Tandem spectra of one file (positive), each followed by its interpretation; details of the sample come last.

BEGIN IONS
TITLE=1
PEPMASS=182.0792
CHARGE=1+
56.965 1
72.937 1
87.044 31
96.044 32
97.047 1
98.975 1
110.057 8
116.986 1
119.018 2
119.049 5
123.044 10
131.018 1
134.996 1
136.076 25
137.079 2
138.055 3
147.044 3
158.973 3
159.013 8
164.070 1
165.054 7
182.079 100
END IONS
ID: Tentatively C2:0 N-Acyl 5-aminovaleric acid, CC(=O)NCCCCC(=O)O or a related isomer (C7H13NO3, [M+Na]+). Another ion of the same compound would help confirm this. Estimated probability 0.63. Eluted at 0.3 min.

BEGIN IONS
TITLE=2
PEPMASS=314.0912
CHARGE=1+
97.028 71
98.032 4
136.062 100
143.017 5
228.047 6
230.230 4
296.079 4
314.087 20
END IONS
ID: Main product ions: 136.062 C5H6N5+, 97.028 C5H5O2+. [M+H]+ of C11H15N5O4S, probably 5'-Deoxy-5'-(methylsulfinyl)adenosine, C[S+]([O-])CC1OC(n2cnc3c(N)ncnc32)C(O)C1O. Likely class: 5'-deoxyribonucleosides. Estimated probability 0.71. Eluted at 0.4 min.
Structure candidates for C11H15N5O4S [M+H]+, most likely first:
  71% 5'-Deoxy-5'-(methylsulfinyl)adenosine, C[S+]([O-])CC1OC(n2cnc3c(N)ncnc32)C(O)C1O
  29% other

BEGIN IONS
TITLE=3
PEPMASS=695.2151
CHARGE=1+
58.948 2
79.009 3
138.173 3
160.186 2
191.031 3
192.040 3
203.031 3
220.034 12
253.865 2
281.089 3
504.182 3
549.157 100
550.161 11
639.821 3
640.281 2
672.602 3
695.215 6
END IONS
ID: Best ion formula, uncertain: C30H40NaO17+. Estimated probability 0.76. Eluted at 3.2 min.

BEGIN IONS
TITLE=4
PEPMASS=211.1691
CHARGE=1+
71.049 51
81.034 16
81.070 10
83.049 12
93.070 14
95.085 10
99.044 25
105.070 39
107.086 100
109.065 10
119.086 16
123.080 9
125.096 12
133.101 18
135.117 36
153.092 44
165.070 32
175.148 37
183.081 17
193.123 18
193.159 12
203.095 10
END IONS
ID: Fragments: 107.086 C8H11+, 71.049 C4H7O+. Likely formula C13H22O2 ([M+H]+, ion C13H23O2+). Estimated probability 0.87. Eluted at 4.0 min.
Structure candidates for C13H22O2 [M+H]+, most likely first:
  9% CC(=O)CCC=C(C)CCC(=O)C(C)C (in silico)
  7% C=C1CCC(O)C(C)(C)C1CCC(C)=O
  4% 4-(4-hydroxy-2,6,6-trimethylcyclohexen-1-yl)butan-2-one, CC(=O)CCC1=C(C)CC(O)CC1(C)C
  80% other

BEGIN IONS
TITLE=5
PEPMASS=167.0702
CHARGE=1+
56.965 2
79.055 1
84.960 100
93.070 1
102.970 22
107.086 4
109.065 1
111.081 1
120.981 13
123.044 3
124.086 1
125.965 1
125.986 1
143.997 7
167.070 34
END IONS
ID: Composition C9H11O3+; not identified further. A better scan would help confirm this. Some main peaks are unassigned, so the spectrum may be mixed. Eluted at 4.5 min.

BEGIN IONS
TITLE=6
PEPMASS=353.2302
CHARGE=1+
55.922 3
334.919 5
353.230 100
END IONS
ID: Best ion formula, uncertain: C20H33O5+. A better scan would help confirm this. Eluted at 4.9 min.

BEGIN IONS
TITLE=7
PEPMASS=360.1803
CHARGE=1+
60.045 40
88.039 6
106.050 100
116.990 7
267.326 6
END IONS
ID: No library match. Tentative formulas, best first: C20H26NO5+ 0.79. Low-mass fragments fit 106.050 C3H8NO3+, 88.039 C3H6NO2+, 60.045 C2H6NO+. Eluted at 5.8 min.

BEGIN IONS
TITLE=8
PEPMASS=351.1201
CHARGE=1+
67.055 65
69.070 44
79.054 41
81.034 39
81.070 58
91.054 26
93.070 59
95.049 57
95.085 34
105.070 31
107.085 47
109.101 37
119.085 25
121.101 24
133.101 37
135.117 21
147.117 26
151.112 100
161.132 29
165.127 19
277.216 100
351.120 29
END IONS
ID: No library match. Formula: undetermined. Low-mass fragments fit 151.112 C10H15O+, 95.049 C6H7O+, 93.070 C7H9+, 81.070 C6H9+, 67.055 C5H7+. Eluted at 6.2 min.

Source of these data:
Species: Homo sapiens
Acquired on: Q Exactive
This injection: method: C18 reverse phase, positive mode, Q Exactive; material: stool; extract: ethanol-water (9:1); treatment: sleep restriction/sleep loss; time: visit 1
Title: ONR Primary - Stool
